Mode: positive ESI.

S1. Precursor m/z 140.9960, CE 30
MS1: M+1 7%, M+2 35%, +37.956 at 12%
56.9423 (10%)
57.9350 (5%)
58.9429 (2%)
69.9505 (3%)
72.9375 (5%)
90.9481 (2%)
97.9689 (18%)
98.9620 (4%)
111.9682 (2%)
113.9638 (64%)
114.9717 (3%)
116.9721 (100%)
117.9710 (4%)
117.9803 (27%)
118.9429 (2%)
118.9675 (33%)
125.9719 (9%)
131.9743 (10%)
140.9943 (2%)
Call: Likely inorganic or metal-containing ion. It comes off at 55 s.

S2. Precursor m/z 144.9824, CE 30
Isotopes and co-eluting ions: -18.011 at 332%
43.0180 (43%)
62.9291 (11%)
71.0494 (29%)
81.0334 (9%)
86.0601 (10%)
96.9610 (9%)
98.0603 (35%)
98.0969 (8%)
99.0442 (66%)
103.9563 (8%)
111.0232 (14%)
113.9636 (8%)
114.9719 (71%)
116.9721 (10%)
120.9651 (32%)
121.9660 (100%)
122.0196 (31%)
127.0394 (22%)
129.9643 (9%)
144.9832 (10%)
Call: Likely iron adduct ion: FeC3H7NO2+. It comes off at 54 s.

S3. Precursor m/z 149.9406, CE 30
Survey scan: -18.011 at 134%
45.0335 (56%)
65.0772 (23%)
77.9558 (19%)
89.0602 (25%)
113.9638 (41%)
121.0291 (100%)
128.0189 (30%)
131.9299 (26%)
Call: Precursor loses H2O to 131.9299, HCl to 113.9638. It comes off at 54 s.

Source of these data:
Organism: Chryseobacterium timonianum
Acquired on: Thermo Orbitrap Exploris 120
This injection: treatment: psychrophilic isolate inoculated, 6.5 C for 10 days; material: sterilized milk culture; method: positive ion mode; group: psychrophile; strain: isolate G5; chromatography: Reversed phase; ACQUITY UPLC HSS T3 (150 x 2.1mm,1.8um)
Title: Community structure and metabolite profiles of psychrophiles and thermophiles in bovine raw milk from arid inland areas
